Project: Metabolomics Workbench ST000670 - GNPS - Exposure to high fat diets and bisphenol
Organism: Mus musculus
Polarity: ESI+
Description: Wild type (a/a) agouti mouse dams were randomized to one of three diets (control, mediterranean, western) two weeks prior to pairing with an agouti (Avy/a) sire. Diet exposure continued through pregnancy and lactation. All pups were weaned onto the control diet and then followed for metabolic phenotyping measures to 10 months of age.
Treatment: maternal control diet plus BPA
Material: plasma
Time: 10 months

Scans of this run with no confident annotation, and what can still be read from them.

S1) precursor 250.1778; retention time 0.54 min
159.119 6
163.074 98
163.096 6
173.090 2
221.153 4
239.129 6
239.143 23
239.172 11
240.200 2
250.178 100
Composition C13H25NNaO2+; not identified further. This ion alone may not settle the call.

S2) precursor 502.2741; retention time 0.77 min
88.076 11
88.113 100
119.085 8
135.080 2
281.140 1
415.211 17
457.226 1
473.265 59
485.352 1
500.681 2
Low-mass fragments fit 119.085 C9H11+, 88.113 C5H14N+, 88.076 C4H10NO+. No confident formula. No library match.

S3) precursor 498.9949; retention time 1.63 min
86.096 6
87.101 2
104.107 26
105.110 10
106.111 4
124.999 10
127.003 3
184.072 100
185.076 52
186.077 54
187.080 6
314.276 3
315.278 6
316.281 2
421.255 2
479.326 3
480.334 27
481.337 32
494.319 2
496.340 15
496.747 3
Low-mass fragments fit 104.107 C5H14NO+, 86.096 C5H12N+. Often a marker: 104.107 (choline); isomers are possible. No confident formula. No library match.

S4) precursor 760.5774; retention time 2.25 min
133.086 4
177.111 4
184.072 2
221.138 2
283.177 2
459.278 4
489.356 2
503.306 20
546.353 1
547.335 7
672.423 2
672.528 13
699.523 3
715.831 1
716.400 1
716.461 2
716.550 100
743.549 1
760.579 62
Tentative composition C38H82NO13+. This scan alone may not settle the call.

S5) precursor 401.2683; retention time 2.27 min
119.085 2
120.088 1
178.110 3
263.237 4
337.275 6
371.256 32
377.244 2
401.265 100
Low-mass fragments fit 119.085 C9H11+. Formula candidates: C23H38NaO4+ 0.10. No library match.

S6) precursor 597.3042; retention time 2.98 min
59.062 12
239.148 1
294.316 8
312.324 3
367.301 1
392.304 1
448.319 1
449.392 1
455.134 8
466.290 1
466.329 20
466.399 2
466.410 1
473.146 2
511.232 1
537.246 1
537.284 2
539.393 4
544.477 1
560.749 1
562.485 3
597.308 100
Tentative composition C32H46NaO9+.

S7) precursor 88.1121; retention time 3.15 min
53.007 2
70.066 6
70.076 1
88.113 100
Composition C5H14N+; not identified further.

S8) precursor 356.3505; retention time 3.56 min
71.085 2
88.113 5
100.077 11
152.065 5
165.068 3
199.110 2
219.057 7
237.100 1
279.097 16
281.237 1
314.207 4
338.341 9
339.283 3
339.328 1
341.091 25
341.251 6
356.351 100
Precursor loses H2O to 338.341. Low-mass fragments fit 88.113 C5H14N+, 71.085 C5H11+. No confident formula. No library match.

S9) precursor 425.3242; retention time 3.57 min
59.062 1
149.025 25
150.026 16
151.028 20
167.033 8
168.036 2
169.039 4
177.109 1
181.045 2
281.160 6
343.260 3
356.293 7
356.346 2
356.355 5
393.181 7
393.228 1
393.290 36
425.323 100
Tentative composition C23H46NaO5+. This ion alone may not settle the call.

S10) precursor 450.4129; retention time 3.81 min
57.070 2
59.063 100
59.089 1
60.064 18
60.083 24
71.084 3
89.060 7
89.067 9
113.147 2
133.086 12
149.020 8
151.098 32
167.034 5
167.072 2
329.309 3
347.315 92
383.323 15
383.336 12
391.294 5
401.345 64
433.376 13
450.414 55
Low-mass fragments fit 133.086 C6H13O3+, 89.060 C4H9O2+. No confident formula. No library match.

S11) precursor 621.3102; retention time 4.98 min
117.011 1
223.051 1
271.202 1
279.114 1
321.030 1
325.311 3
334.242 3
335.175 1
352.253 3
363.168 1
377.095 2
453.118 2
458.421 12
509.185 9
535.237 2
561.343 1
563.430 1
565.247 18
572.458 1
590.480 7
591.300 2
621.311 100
Tentative composition C33H51O7P2+. This scan alone may not settle the call.
Peaks: m/z 621.311 C33H51O7P2+ precursor | m/z 591.300 C32H49O6P2+ | m/z 565.247 C29H43O7P2+ | m/z 535.237 C28H41O6P2+ | m/z 509.185 C25H35O7P2+ | m/z 363.168 C13H33O7P2+ | m/z 335.175 C12H33O6P2+ | m/z 325.311 C21H41O2+ | m/z 279.114 C15H20O3P+ | m/z 223.051 C4H17O6P2+
Candidates for C33H50O7P2 [M+H]+, with the chance of each: 0.22 CC(C)(C)c1ccc(OP2OCC3(CO2)COP(=O)(Oc2ccc(C(C)(C)C)cc2C(C)(C)C)OC3)c(C(C)(C)C)c1 | 0.78 none of these

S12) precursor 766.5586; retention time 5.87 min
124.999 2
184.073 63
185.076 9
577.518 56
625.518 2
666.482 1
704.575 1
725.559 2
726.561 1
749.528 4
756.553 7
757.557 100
Tentative composition C40H81NO10P+. Likely class: Glycerophospholipids.
Peaks: m/z 577.518 C37H69O4+ | m/z 184.073 C5H15NO4P+

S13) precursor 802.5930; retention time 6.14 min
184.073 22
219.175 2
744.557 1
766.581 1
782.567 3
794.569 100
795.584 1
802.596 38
Tentative composition C44H85NO9P+. This scan alone may not settle the call. Much of the strong signal is not assigned to this ion.

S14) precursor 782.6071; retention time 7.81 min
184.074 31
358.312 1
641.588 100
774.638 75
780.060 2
Tentative composition C45H85NO7P+.
Peaks: m/z 641.588 C43H77O3+ | m/z 184.074 C5H15NO4P+

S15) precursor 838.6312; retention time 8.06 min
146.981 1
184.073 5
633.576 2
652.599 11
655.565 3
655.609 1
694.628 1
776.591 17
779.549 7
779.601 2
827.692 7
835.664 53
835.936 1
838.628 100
Tentative composition C46H90NNaO8P+.

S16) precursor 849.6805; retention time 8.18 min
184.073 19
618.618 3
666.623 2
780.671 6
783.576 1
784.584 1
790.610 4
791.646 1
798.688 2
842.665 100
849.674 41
Tentative composition C48H95N2NaO6P+. This scan alone may not settle the call. Much of the strong signal is not assigned to this ion.

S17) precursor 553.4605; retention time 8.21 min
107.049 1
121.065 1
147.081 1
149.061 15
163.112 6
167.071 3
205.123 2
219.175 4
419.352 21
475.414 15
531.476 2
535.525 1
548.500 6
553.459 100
Likely Irganox 1076, CCCCCCCCCCCCCCCCCCOC(=O)CCc1cc(C(C)(C)C)c(O)c(C(C)(C)C)c1 or a close isomer (C35H62O3, [M+Na]+). Likely class: Fatty Acyls. This ion alone may not settle the call.
Peaks: m/z 553.459 C35H62NaO3+ precursor | m/z 219.175 C15H23O+ | m/z 205.123 C13H17O2+ | m/z 167.071 C9H11O3+ | m/z 163.112 C11H15O+ | m/z 149.061 C9H9O2+

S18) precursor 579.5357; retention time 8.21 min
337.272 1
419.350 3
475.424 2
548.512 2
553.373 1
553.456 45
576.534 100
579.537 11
Likely inorganic or metal-containing ion.

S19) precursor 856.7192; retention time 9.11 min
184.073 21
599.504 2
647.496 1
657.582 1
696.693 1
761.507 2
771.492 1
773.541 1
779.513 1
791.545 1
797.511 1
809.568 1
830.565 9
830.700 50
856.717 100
Tentative composition C50H99NO7P+. This scan alone may not settle the call.
Peaks: m/z 856.717 C50H99NO7P+ precursor | m/z 830.700 C48H97NO7P+ | m/z 184.073 C5H15NO4P+

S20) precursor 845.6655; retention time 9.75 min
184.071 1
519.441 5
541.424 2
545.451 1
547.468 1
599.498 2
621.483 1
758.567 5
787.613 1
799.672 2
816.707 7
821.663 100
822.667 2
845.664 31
Tentative composition C53H90NaO6+. This ion alone may not settle the call.

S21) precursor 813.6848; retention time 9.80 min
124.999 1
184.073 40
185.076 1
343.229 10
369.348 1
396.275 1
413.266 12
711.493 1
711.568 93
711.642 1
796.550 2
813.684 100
Likely the lipid SM 42:2;O2 (C47H93N2O6P, [M+H]+).
Peaks: m/z 813.684 C47H94N2O6P+ precursor | m/z 711.568 C42H80O6P+ | m/z 184.073 C5H15NO4P+

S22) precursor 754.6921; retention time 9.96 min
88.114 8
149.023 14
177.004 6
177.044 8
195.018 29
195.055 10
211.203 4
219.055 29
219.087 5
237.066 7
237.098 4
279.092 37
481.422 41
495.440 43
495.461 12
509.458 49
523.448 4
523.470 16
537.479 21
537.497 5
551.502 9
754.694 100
Composition C46H92NO6+; not identified further.
